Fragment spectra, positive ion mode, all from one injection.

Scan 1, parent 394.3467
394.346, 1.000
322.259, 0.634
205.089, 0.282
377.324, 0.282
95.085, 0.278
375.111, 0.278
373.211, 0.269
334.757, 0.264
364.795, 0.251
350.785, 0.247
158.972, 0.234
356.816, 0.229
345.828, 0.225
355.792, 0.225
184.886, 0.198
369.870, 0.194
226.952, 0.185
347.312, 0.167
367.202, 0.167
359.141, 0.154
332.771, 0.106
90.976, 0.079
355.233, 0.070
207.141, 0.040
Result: Best ion formula, uncertain: C28H44N+. Some main peaks are unassigned, so the spectrum may be mixed. Eluted at 9.0 min.

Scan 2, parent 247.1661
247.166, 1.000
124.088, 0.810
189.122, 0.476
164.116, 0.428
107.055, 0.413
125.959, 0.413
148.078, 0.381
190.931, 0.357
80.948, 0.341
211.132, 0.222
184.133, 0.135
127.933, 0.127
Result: The ion at 124.088 would be the monomer if this is a proton-bound dimer. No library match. Ranked ion formulas (unconfirmed): C11H23N2O4+ 0.10. Eluted at 9.0 min.

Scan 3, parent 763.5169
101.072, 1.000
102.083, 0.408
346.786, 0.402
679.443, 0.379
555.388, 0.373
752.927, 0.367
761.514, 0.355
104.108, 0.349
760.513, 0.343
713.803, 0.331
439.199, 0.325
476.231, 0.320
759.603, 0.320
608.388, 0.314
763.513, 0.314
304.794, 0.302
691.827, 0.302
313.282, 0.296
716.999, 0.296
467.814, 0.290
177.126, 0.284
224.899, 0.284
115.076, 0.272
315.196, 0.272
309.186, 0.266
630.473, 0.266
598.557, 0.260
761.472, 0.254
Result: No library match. No confident formula. Small ions: 115.076 C6H11O2+, 104.108 C5H14NO+. Eluted at 9.1 min.

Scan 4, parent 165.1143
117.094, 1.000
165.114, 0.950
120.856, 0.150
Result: Best ion formula, uncertain: C8H13N4+. This scan alone may not settle the call. Eluted at 9.3 min.

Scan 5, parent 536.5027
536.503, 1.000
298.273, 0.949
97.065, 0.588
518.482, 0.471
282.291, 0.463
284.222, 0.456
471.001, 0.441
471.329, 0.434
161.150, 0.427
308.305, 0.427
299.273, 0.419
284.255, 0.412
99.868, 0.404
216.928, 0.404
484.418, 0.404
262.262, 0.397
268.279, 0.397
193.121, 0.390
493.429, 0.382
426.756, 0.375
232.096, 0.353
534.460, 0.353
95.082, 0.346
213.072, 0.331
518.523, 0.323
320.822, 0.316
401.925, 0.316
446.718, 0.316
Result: Best ion formula, uncertain: C34H66NO3+. This scan alone may not settle the call. Some main peaks are unassigned, so the spectrum may be mixed. Eluted at 9.3 min.

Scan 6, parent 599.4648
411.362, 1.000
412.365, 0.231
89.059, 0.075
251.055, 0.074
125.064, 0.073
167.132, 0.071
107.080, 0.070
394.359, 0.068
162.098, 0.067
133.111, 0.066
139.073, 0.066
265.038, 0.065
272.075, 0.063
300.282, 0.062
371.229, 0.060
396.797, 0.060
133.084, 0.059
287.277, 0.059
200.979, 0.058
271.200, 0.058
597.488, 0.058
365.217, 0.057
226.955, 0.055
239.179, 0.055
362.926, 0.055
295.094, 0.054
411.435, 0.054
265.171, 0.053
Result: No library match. No confident formula. Small ions: 107.080 C3H11N2O2+, 89.059 C4H9O2+. Eluted at 9.6 min.

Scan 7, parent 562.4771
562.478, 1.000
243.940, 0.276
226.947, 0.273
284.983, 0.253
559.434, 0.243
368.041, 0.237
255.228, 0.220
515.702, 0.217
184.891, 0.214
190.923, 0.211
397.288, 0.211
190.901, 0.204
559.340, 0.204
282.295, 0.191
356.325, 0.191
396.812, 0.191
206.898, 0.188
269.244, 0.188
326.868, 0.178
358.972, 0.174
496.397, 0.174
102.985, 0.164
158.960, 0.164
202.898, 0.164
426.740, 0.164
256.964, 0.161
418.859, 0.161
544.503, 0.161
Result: Best ion formula, uncertain: C33H65NNaO4+. This ion alone may not settle the call. Some main peaks are unassigned, so the spectrum may be mixed. Eluted at 9.7 min.

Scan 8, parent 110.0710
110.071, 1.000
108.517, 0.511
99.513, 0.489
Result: Best ion formula, uncertain: C5H8N3+. This scan alone may not settle the call. Eluted at 9.7 min.

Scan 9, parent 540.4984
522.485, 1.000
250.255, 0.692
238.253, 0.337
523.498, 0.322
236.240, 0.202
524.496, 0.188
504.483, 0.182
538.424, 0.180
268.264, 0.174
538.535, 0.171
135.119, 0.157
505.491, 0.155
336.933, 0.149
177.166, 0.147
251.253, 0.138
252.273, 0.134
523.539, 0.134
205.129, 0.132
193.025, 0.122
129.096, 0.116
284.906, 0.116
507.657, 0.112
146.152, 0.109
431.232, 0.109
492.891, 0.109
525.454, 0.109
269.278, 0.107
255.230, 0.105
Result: Composition C33H66NO4+; not identified further. Eluted at 9.7 min.

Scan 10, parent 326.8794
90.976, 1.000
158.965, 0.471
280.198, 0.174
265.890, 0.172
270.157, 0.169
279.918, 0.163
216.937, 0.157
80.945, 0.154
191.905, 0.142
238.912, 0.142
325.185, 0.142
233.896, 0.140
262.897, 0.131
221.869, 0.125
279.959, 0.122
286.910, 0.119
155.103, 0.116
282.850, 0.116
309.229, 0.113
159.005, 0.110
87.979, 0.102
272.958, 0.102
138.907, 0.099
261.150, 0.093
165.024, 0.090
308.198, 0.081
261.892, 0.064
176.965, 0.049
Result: Likely inorganic or metal-containing ion. This scan alone may not settle the call. Confidence 0.77. Eluted at 9.7 min.

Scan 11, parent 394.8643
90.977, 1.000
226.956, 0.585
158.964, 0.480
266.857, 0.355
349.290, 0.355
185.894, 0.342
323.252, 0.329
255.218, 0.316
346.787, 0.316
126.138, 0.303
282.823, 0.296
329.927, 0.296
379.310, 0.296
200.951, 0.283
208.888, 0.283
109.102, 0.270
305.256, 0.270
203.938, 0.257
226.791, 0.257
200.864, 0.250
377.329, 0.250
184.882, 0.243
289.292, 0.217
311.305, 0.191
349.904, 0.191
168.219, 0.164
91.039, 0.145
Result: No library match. No confident formula. Small ions: 109.102 C8H13+, 91.039 C3H7O3+. Eluted at 9.8 min.

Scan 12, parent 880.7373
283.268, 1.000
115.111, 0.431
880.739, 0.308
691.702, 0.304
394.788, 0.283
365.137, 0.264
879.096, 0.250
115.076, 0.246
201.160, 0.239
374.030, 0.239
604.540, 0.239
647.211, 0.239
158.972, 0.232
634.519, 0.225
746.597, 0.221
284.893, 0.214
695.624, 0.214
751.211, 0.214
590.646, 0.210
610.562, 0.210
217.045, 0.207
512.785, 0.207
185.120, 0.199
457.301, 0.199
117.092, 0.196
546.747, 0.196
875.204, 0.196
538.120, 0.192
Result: Best ion formula, uncertain: C56H98NO6+. Some main peaks are unassigned, so the spectrum may be mixed. Eluted at 9.8 min.

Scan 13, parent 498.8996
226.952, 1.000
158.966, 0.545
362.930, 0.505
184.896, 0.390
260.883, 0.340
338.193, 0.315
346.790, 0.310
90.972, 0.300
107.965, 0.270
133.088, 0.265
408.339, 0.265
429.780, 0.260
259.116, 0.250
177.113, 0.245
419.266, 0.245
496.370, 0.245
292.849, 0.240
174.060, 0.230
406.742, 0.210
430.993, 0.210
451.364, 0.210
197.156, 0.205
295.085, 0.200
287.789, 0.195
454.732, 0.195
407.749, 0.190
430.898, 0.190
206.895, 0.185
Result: Likely inorganic or metal-containing ion. This scan alone may not settle the call. Confidence 0.75. Eluted at 9.9 min.

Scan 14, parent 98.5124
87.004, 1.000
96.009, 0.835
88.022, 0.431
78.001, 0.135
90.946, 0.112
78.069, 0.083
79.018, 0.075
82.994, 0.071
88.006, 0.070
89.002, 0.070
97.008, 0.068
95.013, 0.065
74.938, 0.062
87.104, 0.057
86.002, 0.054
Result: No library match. No confident formula. Eluted at 10.0 min.

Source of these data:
Sample origin: Homo sapiens
Mass spectrometer: maXis
Sample metadata: treatment: no beauty products; material: skin swab, Foot; time: week 1.5; method: C18 positive ESI, maXis Q-TOF; clinical group: healthy
Dataset: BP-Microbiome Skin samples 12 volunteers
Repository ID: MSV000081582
